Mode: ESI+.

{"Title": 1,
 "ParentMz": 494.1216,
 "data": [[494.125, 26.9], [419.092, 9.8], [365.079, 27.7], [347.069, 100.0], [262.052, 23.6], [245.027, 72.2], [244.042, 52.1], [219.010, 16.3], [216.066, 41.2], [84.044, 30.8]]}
Precursor loses C5H7NO3 to 365.079. Fragment formulas: 419.092 C19H19N2O7S+, 347.069 C16H15N2O5S+, 262.052 C13H12NO3S+, 219.010 C11H7O3S+, 84.044 C4H6NO+. Ion C21H24N3O9S+, likely [M+H]+ of C21H23N3O9S; structure open. Likely class: Carboxylic acids and derivatives. Observed at 6.4 min.
Ranked candidates for C21H23N3O9S [M+H]+: CC1=C(SCC(NC(=O)CCC(N)C(=O)O)C(=O)NCC(=O)O)C(=O)c2c(O)cccc2C1=O: 50% | none of these: 50%

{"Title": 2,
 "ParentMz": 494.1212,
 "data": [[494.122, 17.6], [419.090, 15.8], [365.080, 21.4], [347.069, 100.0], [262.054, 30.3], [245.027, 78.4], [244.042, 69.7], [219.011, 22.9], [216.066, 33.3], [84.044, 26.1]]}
Precursor loses C2H5NO2 to 419.090, C5H7NO3 to 365.080. Tentatively CC1=C(SCC(NC(=O)CCC(N)C(=O)O)C(=O)NCC(=O)O)C(=O)c2c(O)cccc2C1=O or a related isomer (C21H23N3O9S, [M+H]+). Likely class: Carboxylic acids and derivatives. Observed at 6.5 min.
Ranked candidates for C21H23N3O9S [M+H]+: CC1=C(SCC(NC(=O)CCC(N)C(=O)O)C(=O)NCC(=O)O)C(=O)c2c(O)cccc2C1=O: 51% | none of these: 49%

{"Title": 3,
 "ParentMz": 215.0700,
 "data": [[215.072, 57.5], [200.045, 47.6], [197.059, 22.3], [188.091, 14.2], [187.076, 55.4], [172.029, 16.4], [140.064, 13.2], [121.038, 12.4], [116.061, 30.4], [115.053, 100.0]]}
Precursor loses H2O to 197.059, CO to 187.076. Observed at 6.4 min.

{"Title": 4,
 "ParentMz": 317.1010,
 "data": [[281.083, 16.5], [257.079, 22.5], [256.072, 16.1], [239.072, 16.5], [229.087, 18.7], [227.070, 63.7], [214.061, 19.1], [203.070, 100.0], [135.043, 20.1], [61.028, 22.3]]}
Precursor loses C2H4O2 to 257.079. Ion C17H17O6+, likely [M+H]+ of C17H16O6; structure open. Observed at 6.4 min.

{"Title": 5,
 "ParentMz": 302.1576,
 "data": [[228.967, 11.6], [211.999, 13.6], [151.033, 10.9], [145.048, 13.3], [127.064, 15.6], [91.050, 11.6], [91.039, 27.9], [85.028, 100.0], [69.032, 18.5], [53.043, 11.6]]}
Fragment formulas: 91.039 C3H7O3+, 85.028 C4H5O2+, 69.032 C4H5O+. Ion formula probably C14H24NO6+. Observed at 6.4 min.
Ranked candidates for C14H20O6 [M+NH4]+: Phenylethyl 2-Glucoside, OCC1OC(OCCc2ccccc2)C(O)C(O)C1O: 30% | 2-(3-ethylphenoxy)-6-(hydroxymethyl)oxane-3,4,5-triol, CCc1cccc(OC2OC(CO)C(O)C(O)C2O)c1: 3% | none of these: 67%

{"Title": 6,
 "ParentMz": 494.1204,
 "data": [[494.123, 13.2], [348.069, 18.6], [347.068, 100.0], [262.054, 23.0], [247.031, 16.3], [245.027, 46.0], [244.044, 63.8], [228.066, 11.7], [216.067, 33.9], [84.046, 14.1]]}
Ion C21H24N3O9S+, likely [M+H]+ of C21H23N3O9S; structure open. Likely class: Carboxylic acids and derivatives. Observed at 6.4 min.
Ranked candidates for C21H23N3O9S [M+H]+: CC1=C(SCC(NC(=O)CCC(N)C(=O)O)C(=O)NCC(=O)O)C(=O)c2c(O)cccc2C1=O: 50% | none of these: 50%

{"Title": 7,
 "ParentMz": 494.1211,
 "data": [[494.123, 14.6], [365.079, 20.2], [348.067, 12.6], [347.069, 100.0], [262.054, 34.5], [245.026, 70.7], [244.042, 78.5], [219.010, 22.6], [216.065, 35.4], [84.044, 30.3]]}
Precursor loses C5H7NO3 to 365.079. Assigned ions: 347.069 C16H15N2O5S+, 245.026 C13H9O3S+. Tentatively CC1=C(SCC(NC(=O)CCC(N)C(=O)O)C(=O)NCC(=O)O)C(=O)c2c(O)cccc2C1=O or a related isomer (C21H23N3O9S, [M+H]+). Likely class: Carboxylic acids and derivatives. Observed at 6.5 min.
Ranked candidates for C21H23N3O9S [M+H]+: CC1=C(SCC(NC(=O)CCC(N)C(=O)O)C(=O)NCC(=O)O)C(=O)c2c(O)cccc2C1=O: 51% | none of these: 49%

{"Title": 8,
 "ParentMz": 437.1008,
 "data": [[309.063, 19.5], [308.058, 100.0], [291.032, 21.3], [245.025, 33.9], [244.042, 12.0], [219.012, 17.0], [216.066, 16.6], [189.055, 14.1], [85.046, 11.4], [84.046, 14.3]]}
Precursor loses C5H7NO3 to 308.058. Ion C19H21N2O8S+, likely [M+H]+ of C19H20N2O8S; structure open. A better scan would help confirm this. Observed at 6.5 min.

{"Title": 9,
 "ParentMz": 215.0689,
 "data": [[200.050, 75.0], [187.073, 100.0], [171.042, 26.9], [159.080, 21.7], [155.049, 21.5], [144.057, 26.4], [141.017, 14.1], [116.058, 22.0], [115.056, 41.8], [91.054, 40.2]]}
Precursor loses CO to 187.073, C2H4O2 to 155.049. Assigned ions: 187.073 C12H11O2+, 159.080 C11H11O+, 155.049 C11H7O+, 91.054 C7H7+. Ion formula probably C13H11O3+. Observed at 6.4 min.

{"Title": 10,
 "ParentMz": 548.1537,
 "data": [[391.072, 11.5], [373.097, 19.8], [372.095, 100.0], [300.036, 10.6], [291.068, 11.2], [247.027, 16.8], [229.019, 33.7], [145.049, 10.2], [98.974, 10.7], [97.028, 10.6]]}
Unassigned. Observed at 6.4 min.

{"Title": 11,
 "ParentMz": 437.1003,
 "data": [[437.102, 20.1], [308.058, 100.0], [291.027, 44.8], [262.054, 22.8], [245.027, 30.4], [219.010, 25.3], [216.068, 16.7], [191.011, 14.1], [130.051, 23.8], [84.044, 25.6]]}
Precursor loses C5H7NO3 to 308.058. Ion C19H21N2O8S+, likely [M+H]+ of C19H20N2O8S; structure open. Likely class: Carboxylic acids and derivatives. Observed at 6.5 min.
Ranked candidates for C19H20N2O8S [M+H]+: CC1=C(SCC(NC(=O)CCC(N)C(=O)O)C(=O)O)C(=O)c2c(O)cccc2C1=O (in silico): 13% | none of these: 87%

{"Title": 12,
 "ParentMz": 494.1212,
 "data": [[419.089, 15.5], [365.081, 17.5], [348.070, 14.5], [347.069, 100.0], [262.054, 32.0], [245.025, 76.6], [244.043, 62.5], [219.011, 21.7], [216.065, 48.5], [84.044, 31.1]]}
Precursor loses C2H5NO2 to 419.089, C5H7NO3 to 365.081. Tentatively CC1=C(SCC(NC(=O)CCC(N)C(=O)O)C(=O)NCC(=O)O)C(=O)c2c(O)cccc2C1=O or a related isomer (C21H23N3O9S, [M+H]+). Likely class: Carboxylic acids and derivatives. Observed at 6.4 min.
Ranked candidates for C21H23N3O9S [M+H]+: CC1=C(SCC(NC(=O)CCC(N)C(=O)O)C(=O)NCC(=O)O)C(=O)c2c(O)cccc2C1=O: 51% | none of these: 49%

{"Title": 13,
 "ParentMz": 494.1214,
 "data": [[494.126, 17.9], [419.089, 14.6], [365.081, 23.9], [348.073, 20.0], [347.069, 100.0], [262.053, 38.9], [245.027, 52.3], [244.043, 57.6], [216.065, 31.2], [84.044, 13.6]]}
Precursor loses C2H5NO2 to 419.089, C5H7NO3 to 365.081. Tentatively CC1=C(SCC(NC(=O)CCC(N)C(=O)O)C(=O)NCC(=O)O)C(=O)c2c(O)cccc2C1=O or a related isomer (C21H23N3O9S, [M+H]+). Likely class: Carboxylic acids and derivatives. Observed at 6.4 min.
Ranked candidates for C21H23N3O9S [M+H]+: CC1=C(SCC(NC(=O)CCC(N)C(=O)O)C(=O)NCC(=O)O)C(=O)c2c(O)cccc2C1=O: 50% | none of these: 50%

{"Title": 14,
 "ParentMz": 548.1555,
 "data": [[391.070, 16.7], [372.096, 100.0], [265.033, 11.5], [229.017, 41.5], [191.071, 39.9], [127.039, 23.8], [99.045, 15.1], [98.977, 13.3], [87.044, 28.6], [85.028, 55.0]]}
Small ions: 99.045 C5H7O2+, 87.044 C4H7O2+. Tentative formulas, best first: C29H26NO10+, score 0.21; C26H30NO10S+, score 0.16. Observed at 6.4 min.

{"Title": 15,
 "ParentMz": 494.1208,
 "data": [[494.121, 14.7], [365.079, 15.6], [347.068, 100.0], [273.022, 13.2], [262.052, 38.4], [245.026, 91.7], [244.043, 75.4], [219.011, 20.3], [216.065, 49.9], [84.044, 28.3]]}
Precursor loses C5H7NO3 to 365.079. Fragment formulas: 262.052 C13H12NO3S+, 245.026 C13H9O3S+. Tentatively CC1=C(SCC(NC(=O)CCC(N)C(=O)O)C(=O)NCC(=O)O)C(=O)c2c(O)cccc2C1=O or a related isomer (C21H23N3O9S, [M+H]+). Likely class: Carboxylic acids and derivatives. Observed at 6.5 min.
Ranked candidates for C21H23N3O9S [M+H]+: CC1=C(SCC(NC(=O)CCC(N)C(=O)O)C(=O)NCC(=O)O)C(=O)c2c(O)cccc2C1=O: 51% | none of these: 49%

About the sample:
Organism: Nepenthes x ventrata
Mass spectrometer: Bruker Daltonics maXis series
Study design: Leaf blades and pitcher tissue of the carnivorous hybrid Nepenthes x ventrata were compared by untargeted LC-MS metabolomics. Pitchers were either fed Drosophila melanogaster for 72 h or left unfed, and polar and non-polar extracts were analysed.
Time: 72 h
Method: concentrated injection, positive mode
Treatment: fed Drosophila melanogaster
Material: pitcher tissue
Extract: polar (methanol buffer)
Dataset: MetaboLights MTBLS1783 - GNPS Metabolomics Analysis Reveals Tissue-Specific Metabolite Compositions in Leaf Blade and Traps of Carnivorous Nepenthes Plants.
Tags: GNPS Metabolomics MetaboLights
